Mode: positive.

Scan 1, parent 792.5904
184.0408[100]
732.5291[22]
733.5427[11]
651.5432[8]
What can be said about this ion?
Best ion formula, uncertain: C46H83NO7P+. Eluted at 1168 s.

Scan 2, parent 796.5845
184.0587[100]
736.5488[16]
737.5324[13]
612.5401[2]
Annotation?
Best ion formula, uncertain: C45H83NO8P+. Eluted at 1179 s.

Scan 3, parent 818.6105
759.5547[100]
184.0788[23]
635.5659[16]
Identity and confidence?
Best ion formula, uncertain: C48H85NO7P+. This scan alone may not settle the call. (p = 0.72). Eluted at 1183 s.
Peak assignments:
  m/z 635.5659 C43H73NO2+•
  m/z 759.5547 C45H78NO6P+•

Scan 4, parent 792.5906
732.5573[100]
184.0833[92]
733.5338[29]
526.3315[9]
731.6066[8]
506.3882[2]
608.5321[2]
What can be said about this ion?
Best ion formula, uncertain: C46H83NO7P+. Eluted at 1194 s.

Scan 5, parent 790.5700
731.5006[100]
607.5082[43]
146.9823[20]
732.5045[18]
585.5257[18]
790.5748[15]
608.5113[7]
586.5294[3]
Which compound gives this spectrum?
Likely formula C44H82NO7P ([M+Na]+, ion C44H82NNaO7P+). Likely class: Glycerophospholipids. (p = 0.74). Eluted at 1196 s.
Peak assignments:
  m/z 146.9823 C2H5NaO4P+
  m/z 585.5257 C39H69O3+
  m/z 731.5006 C41H73NaO7P+ (loss of C3H9N)
  m/z 790.5748 precursor

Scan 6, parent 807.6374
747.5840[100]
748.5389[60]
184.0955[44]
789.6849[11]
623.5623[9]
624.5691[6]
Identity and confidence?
Best ion formula, uncertain: C47H88N2O6P+. This scan alone may not settle the call. Eluted at 1197 s.

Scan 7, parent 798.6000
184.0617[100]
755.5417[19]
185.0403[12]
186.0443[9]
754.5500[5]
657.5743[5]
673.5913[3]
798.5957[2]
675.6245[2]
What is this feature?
Best ion formula, uncertain: C45H85NO8P+. Eluted at 1206 s.
Peak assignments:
  m/z 184.0617 C8H10NO4+
  m/z 798.5957 precursor

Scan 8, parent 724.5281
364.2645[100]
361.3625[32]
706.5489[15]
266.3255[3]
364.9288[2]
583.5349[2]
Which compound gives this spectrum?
Best ion formula, uncertain: C41H75NO7P+. Likely class: Glycerophospholipids. This scan alone may not settle the call. (p = 0.90). Eluted at 1210 s.
Peak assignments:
  m/z 364.2645 C25H34NO+

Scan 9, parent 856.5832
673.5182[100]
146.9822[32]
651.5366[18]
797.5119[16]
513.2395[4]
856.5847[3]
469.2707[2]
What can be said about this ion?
A weak lead: PC 40:6, C48H84NO8P, [M+Na]+. (p = 0.61). Eluted at 1214 s.
Peak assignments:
  m/z 146.9822 C2H5NaO4P+
  m/z 651.5366 C43H71O4+
  m/z 797.5119 C45H75NaO8P+ (loss of C3H9N)
  m/z 856.5847 precursor

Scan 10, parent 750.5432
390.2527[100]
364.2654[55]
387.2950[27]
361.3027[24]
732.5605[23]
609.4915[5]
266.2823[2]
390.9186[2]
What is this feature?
The ion is C43H77NO7P+. Likely class: Glycerophospholipids. This scan alone may not settle the call. (p = 0.97). Eluted at 1218 s.
Peak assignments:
  m/z 364.2654 C25H34NO+
  m/z 609.4915 C40H65O4+ (loss of C3H12NO3P)

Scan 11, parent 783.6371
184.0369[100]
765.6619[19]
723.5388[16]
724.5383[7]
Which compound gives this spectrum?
Likely formula C45H87N2O6P ([M+H]+, ion C45H88N2O6P+). This scan alone may not settle the call. (p = 0.81). Eluted at 1240 s.
Peak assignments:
  m/z 184.0369 C4H11NO5P+

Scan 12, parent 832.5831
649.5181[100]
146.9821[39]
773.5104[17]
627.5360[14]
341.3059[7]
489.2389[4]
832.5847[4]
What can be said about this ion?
A weak lead: PC 38:4, C46H84NO8P, [M+Na]+. (p = 0.50). Eluted at 1248 s.
Peak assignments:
  m/z 146.9821 C2H5NaO4P+
  m/z 341.3059 C21H41O3+
  m/z 489.2389 C25H39NaO6P+
  m/z 773.5104 C43H75NaO8P+ (loss of C3H9N)
  m/z 832.5847 precursor

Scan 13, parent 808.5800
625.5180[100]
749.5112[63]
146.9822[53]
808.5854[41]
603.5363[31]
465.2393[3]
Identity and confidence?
Best ion formula, uncertain: C44H84NNaO8P+. Likely class: Glycerophospholipids. (p = 0.64). Eluted at 1248 s.
Peak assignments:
  m/z 146.9822 C2H5NaO4P+
  m/z 603.5363 C39H71O4+
  m/z 749.5112 C41H75NaO8P+ (loss of C3H9N)
  m/z 808.5854 precursor

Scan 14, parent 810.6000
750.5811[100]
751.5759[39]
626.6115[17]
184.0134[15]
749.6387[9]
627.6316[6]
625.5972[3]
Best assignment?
Likely formula C46H84NO8P ([M+H]+, ion C46H85NO8P+). (p = 0.83). Eluted at 1254 s.
Peak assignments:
  m/z 626.6115 C39H80NO4+ (loss of C7H5O4P)
  m/z 750.5811 C44H81NO6P+ (loss of C2H4O2)

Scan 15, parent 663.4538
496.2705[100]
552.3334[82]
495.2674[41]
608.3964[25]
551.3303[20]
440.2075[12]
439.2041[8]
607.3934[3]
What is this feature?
[M+H]+ of C42H63O4P, probably Tris(2,4-di-tert-butylphenyl)phosphate, CC(C)(C)c1ccc(OP(=O)(Oc2ccc(C(C)(C)C)cc2C(C)(C)C)Oc2ccc(C(C)(C)C)cc2C(C)(C)C)c(C(C)(C)C)c1. Eluted at 1265 s.

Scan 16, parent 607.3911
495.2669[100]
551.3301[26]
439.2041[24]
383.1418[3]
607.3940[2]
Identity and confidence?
Likely formula C38H55O4P ([M+H]+, ion C38H56O4P+). Likely class: Organic phosphoric acids and derivatives. (p = 0.88). Eluted at 1268 s.
Chance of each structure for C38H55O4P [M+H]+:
  CC(C)(C)c1ccc(OP(=O)(Oc2ccc(C(C)(C)C)cc2C(C)(C)C)Oc2ccc(C(C)(C)C)cc2C(C)(C)C)cc1 (in silico) 0.16
  (2-tert-butylphenyl) bis(2,4-ditert-butylphenyl) phosphate, CC(C)(C)c1ccc(OP(=O)(Oc2ccccc2C(C)(C)C)Oc2ccc(C(C)(C)C)cc2C(C)(C)C)c(C(C)(C)C)c1 0.04
  something else 0.80
Peak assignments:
  m/z 439.2041 C26H32O4P+ (loss of C12H24)
  m/z 495.2669 C30H40O4P+ (loss of C8H16)
  m/z 551.3301 C34H48O4P+ (loss of C4H8)
  m/z 607.3940 precursor

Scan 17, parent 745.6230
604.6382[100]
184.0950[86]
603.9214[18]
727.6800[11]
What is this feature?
The ion is C42H86N2O6P+. This scan alone may not settle the call. Eluted at 1275 s.

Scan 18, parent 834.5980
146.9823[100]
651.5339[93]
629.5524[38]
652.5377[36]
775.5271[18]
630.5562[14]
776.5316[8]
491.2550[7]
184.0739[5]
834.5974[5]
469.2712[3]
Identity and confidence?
Best ion formula, uncertain: C46H86NNaO8P+. Likely class: Glycerophospholipids. (p = 0.59). Eluted at 1277 s.
Peak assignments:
  m/z 146.9823 C2H5NaO4P+
  m/z 491.2550 C25H41NaO6P+
  m/z 629.5524 C41H73O4+
  m/z 775.5271 C43H77NaO8P+ (loss of C3H9N)
  m/z 834.5974 precursor

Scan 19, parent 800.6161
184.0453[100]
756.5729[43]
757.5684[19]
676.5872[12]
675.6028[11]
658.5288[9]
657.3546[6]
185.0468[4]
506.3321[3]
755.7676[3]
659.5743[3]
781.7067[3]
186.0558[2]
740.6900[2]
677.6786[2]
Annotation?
The ion is C45H87NO8P+. This scan alone may not settle the call. Eluted at 1287 s.

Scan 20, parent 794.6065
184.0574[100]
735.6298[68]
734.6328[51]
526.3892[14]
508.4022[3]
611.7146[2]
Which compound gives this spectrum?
Best ion formula, uncertain: C46H85NO7P+. This scan alone may not settle the call. Eluted at 1294 s.

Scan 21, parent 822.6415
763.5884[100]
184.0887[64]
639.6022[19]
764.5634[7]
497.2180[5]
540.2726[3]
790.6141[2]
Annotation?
Best ion formula, uncertain: C48H89NO7P+. This scan alone may not settle the call. (p = 0.74). Eluted at 1300 s.
Peak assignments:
  m/z 763.5884 C45H82NO6P+•
  m/z 764.5634 C44H79NO7P+ (loss of C4H10)

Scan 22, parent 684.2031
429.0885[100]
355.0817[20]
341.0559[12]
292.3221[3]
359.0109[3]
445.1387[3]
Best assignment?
Likely siloxane background ion. This scan alone may not settle the call. (p = 0.93). Eluted at 1307 s.

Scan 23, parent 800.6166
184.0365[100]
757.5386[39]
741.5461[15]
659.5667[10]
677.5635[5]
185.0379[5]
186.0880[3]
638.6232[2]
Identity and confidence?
Likely formula C45H86NO8P ([M+H]+, ion C45H87NO8P+). This scan alone may not settle the call. (p = 0.73). Eluted at 1309 s.
Peak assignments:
  m/z 184.0365 C4H11NO5P+
  m/z 677.5635 C42H78O4P+ (loss of C3H9NO4)
  m/z 741.5461 C42H78O8P+ (loss of C3H9N)

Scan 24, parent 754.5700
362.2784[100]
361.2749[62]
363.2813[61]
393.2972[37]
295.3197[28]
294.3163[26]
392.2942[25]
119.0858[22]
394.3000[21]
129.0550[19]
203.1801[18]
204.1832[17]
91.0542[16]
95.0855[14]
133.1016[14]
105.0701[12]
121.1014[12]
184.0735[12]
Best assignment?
By mass alone: 133.1016 C10H13+, 129.0550 C6H9O3+, 121.1014 C9H13+, 119.0858 C9H11+, 105.0701 C8H9+, 95.0855 C7H11+, 91.0542 C7H7+. Commonly read as 91.0542 (benzyl or tropylium), though other structures fit. Eluted at 1311 s.

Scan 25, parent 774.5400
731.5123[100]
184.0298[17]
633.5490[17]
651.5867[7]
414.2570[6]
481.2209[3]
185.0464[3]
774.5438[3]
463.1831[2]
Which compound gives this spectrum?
Best ion formula, uncertain: C45H77NO7P+. This scan alone may not settle the call. Some main peaks are unassigned, so the spectrum may be mixed. Eluted at 1314 s.

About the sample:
Source: Homo sapiens
MS platform: LTQ Velos ETD
Method: LC-MS/MS lipidomics, positive mode
Material: blood plasma
Study: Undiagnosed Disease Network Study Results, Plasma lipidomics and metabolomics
